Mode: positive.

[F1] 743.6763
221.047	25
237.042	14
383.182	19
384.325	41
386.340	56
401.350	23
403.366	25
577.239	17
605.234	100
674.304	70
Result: Ion formula probably C49H88N2NaO+. A better scan would help confirm this. Retention time: 2022 s.

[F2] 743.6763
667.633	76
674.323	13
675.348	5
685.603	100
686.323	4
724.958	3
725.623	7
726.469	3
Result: Ion formula probably C49H88N2NaO+. A better scan would help confirm this. Retention time: 2022 s.

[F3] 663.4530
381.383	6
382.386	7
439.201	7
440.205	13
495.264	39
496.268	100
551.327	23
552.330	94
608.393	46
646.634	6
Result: Composition C42H64O4P+; not identified further. Some main peaks are unassigned, so the spectrum may be mixed. Retention time: 2023 s.

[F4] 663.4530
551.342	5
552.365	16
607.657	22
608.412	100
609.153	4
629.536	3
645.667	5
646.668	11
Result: Likely Tris(2,4-di-tert-butylphenyl)phosphate, CC(C)(C)c1ccc(OP(=O)(Oc2ccc(C(C)(C)C)cc2C(C)(C)C)Oc2ccc(C(C)(C)C)cc2C(C)(C)C)c(C(C)(C)C)c1 (C42H63O4P, [M+H]+). A better scan would help confirm this. Retention time: 2023 s.
Candidates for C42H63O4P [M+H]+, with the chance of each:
Tris(2,4-di-tert-butylphenyl)phosphate, CC(C)(C)c1ccc(OP(=O)(Oc2ccc(C(C)(C)C)cc2C(C)(C)C)Oc2ccc(C(C)(C)C)cc2C(C)(C)C)c(C(C)(C)C)c1 (77%)
something else (23%)

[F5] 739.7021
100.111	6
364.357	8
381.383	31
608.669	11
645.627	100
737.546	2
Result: Tentative formulas, best first: C49H91N2O2+, score 0.52. Under C49H91N2O2+: assigned ions: 645.627 C42H81N2O2+, 608.669 C41H86NO+, 381.383 C24H49N2O+, 364.357 C24H46NO+, 100.111 C6H14N+. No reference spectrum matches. Retention time: 2024 s.

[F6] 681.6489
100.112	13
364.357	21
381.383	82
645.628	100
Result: [M+H]+ of C42H84N2O4; a weak lead is CCCCCCC(O)CCCCCCCCCCC(=O)NCCCCCCNC(=O)CCCCCCCCCCC(O)CCCCCC or something close to it. Retention time: 2026 s.
Candidates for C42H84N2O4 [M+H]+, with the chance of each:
CCCCCCC(O)CCCCCCCCCCC(=O)NCCCCCCNC(=O)CCCCCCCCCCC(O)CCCCCC (58%)
something else (42%)
Annotated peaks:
100.112 C6H14N+
364.357 C24H46NO+
381.383 C24H49N2O+
645.628 C42H81N2O2+ (2 H2O lost)

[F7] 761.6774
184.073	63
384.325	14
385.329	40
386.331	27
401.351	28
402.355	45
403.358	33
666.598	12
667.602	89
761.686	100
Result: Formula: undetermined. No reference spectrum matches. Retention time: 2029 s.

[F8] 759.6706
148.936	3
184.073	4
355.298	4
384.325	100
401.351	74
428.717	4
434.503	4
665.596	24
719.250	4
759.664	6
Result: Tentative formulas, best first: C44H92N2O5P+, score 0.20. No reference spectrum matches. Retention time: 2031 s.

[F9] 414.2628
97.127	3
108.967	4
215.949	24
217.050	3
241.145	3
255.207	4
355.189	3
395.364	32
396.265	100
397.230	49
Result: Composition C25H36NO4+; not identified further. A better scan would help confirm this. Some main peaks are unassigned, so the spectrum may be mixed. Retention time: 2032 s.

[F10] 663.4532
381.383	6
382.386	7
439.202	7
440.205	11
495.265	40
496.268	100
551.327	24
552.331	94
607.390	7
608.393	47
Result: Composition C42H64O4P+; not identified further. Some main peaks are unassigned, so the spectrum may be mixed. Retention time: 2035 s.

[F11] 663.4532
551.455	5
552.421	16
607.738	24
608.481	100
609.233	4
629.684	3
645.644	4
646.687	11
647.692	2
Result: Composition C42H64O4P+; not identified further. A better scan would help confirm this. Retention time: 2035 s.

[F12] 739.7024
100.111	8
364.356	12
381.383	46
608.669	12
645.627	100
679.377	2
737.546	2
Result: Tentative formulas, best first: C49H91N2O2+, score 0.66. Under C49H91N2O2+: main product ions: 645.627 C42H81N2O2+, 608.669 C41H86NO+, 381.383 C24H49N2O+, 364.356 C24H46NO+, 100.111 C6H14N+. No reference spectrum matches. Retention time: 2036 s.

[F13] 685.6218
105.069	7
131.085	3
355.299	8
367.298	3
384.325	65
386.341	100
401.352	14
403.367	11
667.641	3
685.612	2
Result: Ion formula probably C44H81N2O3+. Retention time: 2038 s.
Candidates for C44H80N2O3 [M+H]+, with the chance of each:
CCCCCCCCCCCCCCCCCC(=O)NCc1cccc(CNC(=O)CCCCCCCCCCC(O)CCCCCC)c1 (15%)
CCCCCCCCCCCCCCCCCC(=O)NCc1ccc(CNC(=O)CCCCCCCCCCC(O)CCCCCC)cc1 (in silico) (4%)
something else (81%)
Annotated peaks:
105.069 C8H9+
355.299 C25H39O+
384.325 C26H42NO+
386.341 C26H44NO+
401.352 C26H45N2O+
403.367 C26H47N2O+

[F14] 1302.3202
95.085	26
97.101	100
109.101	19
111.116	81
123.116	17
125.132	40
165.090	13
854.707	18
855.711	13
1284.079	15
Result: By mass alone: 125.132 C9H17+, 123.116 C9H15+, 111.116 C8H15+, 109.101 C8H13+, 97.101 C7H13+, 95.085 C7H11+. Formula: undetermined. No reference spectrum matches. Retention time: 2039 s.

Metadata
Source given for the study: soil microbial community
Acquired on: LTQ Orbitrap Velos Pro
Method: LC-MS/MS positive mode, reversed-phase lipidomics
Time: 10 min after wet-up
Material: arid grassland soil
Treatment: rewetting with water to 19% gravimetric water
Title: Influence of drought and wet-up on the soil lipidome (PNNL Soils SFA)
